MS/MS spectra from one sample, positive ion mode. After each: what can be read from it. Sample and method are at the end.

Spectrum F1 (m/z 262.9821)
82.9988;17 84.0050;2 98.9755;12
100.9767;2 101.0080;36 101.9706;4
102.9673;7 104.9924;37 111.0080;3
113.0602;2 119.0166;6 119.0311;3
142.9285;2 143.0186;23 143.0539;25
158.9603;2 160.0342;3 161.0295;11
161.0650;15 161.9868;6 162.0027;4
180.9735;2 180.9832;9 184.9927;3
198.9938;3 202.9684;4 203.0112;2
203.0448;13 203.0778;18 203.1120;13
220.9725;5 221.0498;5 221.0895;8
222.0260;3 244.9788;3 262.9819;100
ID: Mass differences fit C2H2O to 220.9725. By mass alone: 111.0080 C5H3O3+. Retention 1106 s.

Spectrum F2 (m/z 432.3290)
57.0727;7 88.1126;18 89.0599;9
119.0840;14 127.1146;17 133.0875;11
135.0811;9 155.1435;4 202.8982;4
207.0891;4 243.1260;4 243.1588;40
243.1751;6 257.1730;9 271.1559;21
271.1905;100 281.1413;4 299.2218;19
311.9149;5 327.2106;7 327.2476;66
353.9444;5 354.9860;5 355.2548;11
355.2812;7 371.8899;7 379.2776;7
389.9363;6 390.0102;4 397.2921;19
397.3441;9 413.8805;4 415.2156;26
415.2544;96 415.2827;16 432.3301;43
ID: Mass differences fit H2O + NH3 to 397.2921. By mass alone: 89.0599 C4H9O2+, 88.1126 C5H14N+. Retention 601 s.

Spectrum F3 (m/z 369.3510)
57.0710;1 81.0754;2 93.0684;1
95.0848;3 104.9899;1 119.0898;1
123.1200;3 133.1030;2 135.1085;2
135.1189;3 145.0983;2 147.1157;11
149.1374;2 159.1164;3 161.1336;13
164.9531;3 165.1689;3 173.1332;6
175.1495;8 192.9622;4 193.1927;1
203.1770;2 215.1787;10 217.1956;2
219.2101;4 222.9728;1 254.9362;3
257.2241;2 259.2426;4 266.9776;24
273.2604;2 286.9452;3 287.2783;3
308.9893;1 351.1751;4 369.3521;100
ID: Ion formula C27H45+; adduct and structure open. Likely class: Steroids and steroid derivatives. Retention 681 s.
Peak assignments: m/z 57.0710 C4H9+ | m/z 95.0848 C7H11+ | m/z 147.1157 C11H15+ | m/z 159.1164 C12H15+ | m/z 161.1336 C12H17+ | m/z 173.1332 C13H17+ | m/z 175.1495 C13H19+ | m/z 215.1787 C16H23+ | m/z 217.1956 C16H25+ | m/z 219.2101 C16H27+ | m/z 259.2426 C19H31+ | m/z 369.3521 C27H45+ precursor

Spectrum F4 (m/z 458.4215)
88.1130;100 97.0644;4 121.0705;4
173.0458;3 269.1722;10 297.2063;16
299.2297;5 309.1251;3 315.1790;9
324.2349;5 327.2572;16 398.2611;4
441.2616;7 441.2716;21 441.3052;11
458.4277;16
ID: By mass alone: 88.1130 C5H14N+. Tentative formulas, best first: C27H56NO4+, score 0.12. Retention 653 s.

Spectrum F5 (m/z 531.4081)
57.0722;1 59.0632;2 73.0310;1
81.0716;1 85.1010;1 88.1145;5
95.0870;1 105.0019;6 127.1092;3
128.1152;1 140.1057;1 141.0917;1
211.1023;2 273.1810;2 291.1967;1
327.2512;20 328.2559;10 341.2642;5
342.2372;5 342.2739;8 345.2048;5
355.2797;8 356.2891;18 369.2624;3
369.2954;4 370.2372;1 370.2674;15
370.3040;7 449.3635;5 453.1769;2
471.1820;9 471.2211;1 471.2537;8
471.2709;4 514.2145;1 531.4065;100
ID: Best ion formula, uncertain: C29H56NO7+. What was isolated is the M+1 isotope of that ion. Retention 720 s.

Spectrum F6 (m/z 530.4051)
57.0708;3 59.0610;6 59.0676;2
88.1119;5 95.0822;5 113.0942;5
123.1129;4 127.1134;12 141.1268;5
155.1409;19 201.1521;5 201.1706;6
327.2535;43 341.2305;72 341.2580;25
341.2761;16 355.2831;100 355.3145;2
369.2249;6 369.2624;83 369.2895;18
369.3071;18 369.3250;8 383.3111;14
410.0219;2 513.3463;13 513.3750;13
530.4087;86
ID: Best ion formula, uncertain: C29H56NO7+. This scan alone may not settle the call. Retention 1077 s.
Peak assignments: m/z 141.1268 C9H17O+ | m/z 327.2535 C19H35O4+ | m/z 341.2305 C19H33O5+ | m/z 355.2831 C21H39O4+ | m/z 369.2624 C21H37O5+ | m/z 513.3750 C29H53O7+ loss of NH3 | m/z 530.4087 C29H56NO7+ precursor

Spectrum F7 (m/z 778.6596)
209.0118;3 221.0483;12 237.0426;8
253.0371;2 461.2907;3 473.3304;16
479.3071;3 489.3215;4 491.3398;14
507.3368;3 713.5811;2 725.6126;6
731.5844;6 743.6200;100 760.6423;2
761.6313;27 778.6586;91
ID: Mass differences fit NH3 to 761.6313, H2O + NH3 to 743.6200. Retention 971 s.

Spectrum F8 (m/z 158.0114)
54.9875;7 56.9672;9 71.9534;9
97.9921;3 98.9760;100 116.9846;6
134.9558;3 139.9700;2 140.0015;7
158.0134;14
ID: Reads as inorganic or metal-containing ion. Retention 588 s.

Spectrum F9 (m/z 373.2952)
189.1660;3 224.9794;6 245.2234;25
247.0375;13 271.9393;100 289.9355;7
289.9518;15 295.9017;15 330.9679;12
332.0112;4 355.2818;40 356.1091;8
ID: Ion formula C21H41O5+; adduct and structure open. Another ion of the same compound would help confirm this. Much of the strong signal is not assigned to this ion. Retention 681 s.

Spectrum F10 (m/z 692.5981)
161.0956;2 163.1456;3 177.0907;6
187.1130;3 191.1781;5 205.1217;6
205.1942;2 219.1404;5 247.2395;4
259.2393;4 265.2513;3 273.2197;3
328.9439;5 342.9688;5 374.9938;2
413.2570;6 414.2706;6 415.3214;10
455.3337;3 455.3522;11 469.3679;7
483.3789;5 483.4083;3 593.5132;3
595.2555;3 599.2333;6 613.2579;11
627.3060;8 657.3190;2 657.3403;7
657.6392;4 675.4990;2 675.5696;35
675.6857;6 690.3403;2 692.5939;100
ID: Mass differences fit NH3 to 675.5696. Retention 594 s.

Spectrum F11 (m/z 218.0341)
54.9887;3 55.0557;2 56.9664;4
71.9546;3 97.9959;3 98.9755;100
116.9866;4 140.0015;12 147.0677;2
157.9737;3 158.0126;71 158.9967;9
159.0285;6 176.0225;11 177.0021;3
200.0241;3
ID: Probably not a sample metabolite as such: calcium adduct ion, CaC6H12NO5+. Retention 681 s.

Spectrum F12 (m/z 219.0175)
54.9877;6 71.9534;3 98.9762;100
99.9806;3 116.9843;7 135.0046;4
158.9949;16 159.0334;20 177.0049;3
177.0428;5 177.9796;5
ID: Reads as metal adduct ion. Retention 681 s.

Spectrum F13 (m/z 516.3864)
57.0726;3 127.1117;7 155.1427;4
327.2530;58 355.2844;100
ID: Tentative formulas, best first: C28H54NO7+, score 0.31. Retention 650 s.

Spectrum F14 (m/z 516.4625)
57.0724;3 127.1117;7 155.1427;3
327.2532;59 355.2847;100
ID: Ion formula C30H62NO5+; adduct and structure open. Much of the strong signal is not assigned to this ion. Retention 760 s.

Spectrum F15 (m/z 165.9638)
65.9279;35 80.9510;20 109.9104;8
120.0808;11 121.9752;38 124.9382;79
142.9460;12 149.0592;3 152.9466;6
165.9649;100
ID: Reads as inorganic or metal-containing ion. Retention 542 s.

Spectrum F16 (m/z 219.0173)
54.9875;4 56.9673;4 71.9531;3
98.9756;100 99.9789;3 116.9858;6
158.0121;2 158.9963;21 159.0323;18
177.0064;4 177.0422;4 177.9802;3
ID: Reads as metal adduct ion. Retention 875 s.

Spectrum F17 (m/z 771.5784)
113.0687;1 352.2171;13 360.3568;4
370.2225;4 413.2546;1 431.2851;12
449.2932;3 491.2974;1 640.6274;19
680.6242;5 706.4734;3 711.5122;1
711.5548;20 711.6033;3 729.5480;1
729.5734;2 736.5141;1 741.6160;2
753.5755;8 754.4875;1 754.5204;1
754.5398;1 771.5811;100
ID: Mass differences fit C2H2O to 729.5734, C2H4O2 to 711.5548. Retention 559 s.

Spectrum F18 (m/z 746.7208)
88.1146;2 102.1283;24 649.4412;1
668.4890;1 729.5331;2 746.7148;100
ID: By mass alone: 102.1283 C6H16N+. Tentative formulas, best first: C52H92NO+, score 0.10. Retention 552 s.

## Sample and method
Study design: Human vitreous was collected during surgery from patients with different eye diseases and profiled for amino acids and lipids. The design compares diagnosis groups: epiretinal membrane, proliferative diabetic retinopathy and retinal detachment. No treatments were applied.
Run type: standard
Material: lipid standards
Method: positive mode
Title: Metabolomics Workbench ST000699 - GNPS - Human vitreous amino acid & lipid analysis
